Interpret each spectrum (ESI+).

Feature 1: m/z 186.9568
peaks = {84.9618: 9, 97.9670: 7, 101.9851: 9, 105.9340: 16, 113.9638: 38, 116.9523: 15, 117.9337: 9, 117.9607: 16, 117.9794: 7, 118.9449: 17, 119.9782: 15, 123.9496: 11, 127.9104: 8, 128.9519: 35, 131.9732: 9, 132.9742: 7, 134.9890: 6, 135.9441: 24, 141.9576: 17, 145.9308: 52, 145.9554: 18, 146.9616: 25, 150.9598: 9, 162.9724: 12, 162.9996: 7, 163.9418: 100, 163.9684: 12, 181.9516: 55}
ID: Reads as inorganic or metal-containing ion. Retention time: 13.7 min.

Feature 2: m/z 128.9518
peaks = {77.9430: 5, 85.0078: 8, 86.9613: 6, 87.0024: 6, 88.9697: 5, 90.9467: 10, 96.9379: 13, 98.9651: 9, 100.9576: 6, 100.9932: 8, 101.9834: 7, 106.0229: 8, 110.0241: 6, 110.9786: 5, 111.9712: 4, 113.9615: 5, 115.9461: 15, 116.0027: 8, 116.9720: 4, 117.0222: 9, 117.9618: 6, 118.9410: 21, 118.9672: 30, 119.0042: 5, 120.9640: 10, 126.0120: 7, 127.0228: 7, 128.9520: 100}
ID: Reads as inorganic or metal-containing ion. Retention time: 13.7 min.

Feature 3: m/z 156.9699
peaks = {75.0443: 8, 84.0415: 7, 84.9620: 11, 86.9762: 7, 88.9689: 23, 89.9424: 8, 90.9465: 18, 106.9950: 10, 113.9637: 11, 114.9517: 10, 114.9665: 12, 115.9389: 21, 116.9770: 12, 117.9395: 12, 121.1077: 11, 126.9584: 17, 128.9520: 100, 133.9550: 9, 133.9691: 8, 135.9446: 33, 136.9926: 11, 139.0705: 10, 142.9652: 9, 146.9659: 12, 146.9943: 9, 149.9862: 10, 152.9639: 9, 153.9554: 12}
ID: Reads as inorganic or metal-containing ion. Retention time: 13.9 min.

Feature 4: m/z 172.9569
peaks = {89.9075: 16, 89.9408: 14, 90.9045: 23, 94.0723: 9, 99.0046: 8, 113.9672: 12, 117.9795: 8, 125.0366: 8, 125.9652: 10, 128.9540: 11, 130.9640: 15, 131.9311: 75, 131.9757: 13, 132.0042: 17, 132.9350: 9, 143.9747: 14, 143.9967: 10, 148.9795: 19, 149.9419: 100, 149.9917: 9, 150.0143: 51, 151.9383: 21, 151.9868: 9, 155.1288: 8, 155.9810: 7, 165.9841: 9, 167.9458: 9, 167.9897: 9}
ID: Reads as inorganic or metal-containing ion. Retention time: 13.8 min.

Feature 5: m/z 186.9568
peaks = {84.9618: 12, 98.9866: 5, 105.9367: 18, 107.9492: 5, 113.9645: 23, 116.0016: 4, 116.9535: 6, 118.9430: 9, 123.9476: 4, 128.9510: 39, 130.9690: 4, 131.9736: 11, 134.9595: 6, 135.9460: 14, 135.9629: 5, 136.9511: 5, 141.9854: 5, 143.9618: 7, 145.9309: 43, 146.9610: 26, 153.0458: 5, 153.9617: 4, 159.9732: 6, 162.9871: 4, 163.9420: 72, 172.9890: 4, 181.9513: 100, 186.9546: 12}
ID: Reads as inorganic or metal-containing ion. Retention time: 13.8 min.

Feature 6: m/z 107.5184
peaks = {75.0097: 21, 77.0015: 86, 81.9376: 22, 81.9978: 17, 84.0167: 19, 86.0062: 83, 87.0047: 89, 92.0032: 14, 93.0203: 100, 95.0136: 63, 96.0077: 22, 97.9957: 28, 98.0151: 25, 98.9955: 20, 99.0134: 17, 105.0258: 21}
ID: No annotation. Retention time: 13.9 min.

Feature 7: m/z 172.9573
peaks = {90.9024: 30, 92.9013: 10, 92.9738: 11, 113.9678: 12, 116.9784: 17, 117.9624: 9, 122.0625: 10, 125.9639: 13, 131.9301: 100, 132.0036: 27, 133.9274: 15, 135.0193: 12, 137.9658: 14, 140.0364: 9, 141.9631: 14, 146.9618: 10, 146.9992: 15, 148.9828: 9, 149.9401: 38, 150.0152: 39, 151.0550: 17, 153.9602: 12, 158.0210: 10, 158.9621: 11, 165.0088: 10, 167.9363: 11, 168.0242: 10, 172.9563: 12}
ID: Reads as inorganic or metal-containing ion. Retention time: 14.0 min.

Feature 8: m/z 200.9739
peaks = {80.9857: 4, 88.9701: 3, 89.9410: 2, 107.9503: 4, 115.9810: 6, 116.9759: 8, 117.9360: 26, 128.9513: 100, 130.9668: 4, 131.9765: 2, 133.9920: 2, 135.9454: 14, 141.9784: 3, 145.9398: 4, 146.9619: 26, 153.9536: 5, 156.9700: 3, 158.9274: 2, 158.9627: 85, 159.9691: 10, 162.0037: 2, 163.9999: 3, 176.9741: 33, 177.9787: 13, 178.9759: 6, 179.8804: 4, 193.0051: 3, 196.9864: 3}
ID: Reads as inorganic or metal-containing ion. Retention time: 14.0 min.

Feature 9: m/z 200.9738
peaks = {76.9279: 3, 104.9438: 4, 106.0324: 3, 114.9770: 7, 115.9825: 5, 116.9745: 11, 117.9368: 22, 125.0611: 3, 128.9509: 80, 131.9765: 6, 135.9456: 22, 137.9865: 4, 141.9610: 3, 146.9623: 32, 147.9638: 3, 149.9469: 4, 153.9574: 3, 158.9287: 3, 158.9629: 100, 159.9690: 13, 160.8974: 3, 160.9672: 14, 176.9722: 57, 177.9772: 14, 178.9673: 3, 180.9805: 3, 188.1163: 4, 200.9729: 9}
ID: Reads as inorganic or metal-containing ion. Retention time: 13.9 min.

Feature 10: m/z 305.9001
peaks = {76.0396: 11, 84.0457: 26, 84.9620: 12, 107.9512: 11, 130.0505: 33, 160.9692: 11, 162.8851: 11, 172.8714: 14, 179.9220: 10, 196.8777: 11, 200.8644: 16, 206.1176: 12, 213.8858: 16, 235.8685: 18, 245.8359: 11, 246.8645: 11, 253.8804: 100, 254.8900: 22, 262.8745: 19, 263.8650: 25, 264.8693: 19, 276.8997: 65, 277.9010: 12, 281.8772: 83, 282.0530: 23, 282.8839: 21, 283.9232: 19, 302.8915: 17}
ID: Reads as inorganic or metal-containing ion. Retention time: 13.7 min.

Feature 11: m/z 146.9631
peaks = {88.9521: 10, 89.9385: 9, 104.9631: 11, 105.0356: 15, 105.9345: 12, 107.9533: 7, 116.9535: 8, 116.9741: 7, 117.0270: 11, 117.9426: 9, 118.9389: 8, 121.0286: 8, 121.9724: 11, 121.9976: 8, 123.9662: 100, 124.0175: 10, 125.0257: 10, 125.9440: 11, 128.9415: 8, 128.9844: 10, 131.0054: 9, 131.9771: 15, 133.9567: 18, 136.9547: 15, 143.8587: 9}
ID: Reads as inorganic or metal-containing ion. Retention time: 14.0 min.

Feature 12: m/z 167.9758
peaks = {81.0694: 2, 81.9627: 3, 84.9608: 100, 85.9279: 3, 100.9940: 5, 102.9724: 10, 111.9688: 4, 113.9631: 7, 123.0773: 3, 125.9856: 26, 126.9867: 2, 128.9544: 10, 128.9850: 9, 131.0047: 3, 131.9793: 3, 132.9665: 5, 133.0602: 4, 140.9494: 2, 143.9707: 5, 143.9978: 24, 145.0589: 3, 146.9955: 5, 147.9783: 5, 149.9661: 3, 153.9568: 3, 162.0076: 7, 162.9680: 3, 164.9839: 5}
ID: Reads as inorganic or metal-containing ion. Retention time: 13.9 min.

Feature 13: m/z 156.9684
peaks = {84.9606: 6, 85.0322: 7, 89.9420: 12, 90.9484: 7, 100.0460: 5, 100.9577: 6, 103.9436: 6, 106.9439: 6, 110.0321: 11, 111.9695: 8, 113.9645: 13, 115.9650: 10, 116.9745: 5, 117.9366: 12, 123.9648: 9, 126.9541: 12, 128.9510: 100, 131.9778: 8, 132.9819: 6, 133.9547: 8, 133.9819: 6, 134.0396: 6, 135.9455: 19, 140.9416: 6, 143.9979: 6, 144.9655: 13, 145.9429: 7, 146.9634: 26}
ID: Reads as inorganic or metal-containing ion. Retention time: 13.9 min.

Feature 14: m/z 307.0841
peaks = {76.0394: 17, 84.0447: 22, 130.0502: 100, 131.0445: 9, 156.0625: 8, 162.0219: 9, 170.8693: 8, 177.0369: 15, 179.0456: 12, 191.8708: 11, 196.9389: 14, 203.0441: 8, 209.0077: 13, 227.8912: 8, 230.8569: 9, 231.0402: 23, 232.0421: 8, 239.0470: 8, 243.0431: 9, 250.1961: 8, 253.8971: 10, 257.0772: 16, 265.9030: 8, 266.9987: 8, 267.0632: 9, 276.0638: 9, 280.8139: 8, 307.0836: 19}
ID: Low-mass fragments fit 84.0447 C4H6NO+, 76.0394 C2H6NO2+. Retention time: 14.0 min.

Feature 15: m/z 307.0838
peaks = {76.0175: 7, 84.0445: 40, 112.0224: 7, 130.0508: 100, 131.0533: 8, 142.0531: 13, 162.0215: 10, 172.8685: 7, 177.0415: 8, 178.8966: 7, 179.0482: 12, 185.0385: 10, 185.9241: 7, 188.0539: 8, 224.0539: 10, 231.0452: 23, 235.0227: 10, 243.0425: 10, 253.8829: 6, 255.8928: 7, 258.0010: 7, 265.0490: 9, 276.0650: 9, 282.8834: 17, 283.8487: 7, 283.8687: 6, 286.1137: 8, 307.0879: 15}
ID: Low-mass fragments fit 84.0445 C4H6NO+. Retention time: 14.0 min.

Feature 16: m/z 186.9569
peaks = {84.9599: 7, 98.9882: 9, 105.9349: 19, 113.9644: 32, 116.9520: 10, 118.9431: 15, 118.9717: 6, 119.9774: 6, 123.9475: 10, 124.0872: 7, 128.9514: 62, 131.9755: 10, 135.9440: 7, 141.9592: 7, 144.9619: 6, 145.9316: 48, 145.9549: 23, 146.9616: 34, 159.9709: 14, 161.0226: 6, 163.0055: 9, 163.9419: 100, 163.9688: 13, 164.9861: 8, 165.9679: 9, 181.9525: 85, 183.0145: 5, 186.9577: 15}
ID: Reads as inorganic or metal-containing ion. Retention time: 13.8 min.

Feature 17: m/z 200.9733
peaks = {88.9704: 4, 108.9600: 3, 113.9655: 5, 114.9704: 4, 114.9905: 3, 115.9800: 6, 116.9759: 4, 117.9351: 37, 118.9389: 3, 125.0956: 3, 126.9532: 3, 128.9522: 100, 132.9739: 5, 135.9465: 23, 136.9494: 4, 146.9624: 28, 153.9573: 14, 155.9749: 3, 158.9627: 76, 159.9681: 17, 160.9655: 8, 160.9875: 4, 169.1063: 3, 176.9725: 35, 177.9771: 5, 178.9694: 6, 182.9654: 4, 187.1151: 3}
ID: Reads as inorganic or metal-containing ion. Retention time: 13.9 min.

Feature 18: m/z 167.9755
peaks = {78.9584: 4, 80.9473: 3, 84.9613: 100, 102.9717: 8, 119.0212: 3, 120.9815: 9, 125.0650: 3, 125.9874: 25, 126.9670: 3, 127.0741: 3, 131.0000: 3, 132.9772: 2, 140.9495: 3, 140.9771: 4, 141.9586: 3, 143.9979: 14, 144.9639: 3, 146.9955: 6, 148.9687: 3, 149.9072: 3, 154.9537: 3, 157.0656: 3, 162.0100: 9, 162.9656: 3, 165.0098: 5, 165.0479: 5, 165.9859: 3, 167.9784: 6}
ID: Reads as inorganic or metal-containing ion. Retention time: 13.9 min.

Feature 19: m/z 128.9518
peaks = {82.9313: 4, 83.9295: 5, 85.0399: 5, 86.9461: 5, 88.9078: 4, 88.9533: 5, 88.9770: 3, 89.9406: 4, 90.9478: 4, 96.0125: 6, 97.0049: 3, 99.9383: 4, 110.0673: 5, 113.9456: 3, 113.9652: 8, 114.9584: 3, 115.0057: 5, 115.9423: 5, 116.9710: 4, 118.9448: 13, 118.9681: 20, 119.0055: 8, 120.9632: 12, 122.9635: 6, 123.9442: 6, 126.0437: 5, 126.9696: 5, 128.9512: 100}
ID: Reads as inorganic or metal-containing ion. Retention time: 13.7 min.

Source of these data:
Sample origin: Mus musculus
MS platform: maXis 4G
Preparation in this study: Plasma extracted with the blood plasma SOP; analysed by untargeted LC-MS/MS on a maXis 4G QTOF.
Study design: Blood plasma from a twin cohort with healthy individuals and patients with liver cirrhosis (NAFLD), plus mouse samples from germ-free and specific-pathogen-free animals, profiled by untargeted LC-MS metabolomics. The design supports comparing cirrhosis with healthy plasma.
Sample: group: germ-free mouse
Data set: Nobel twin study blood plasma
Accession: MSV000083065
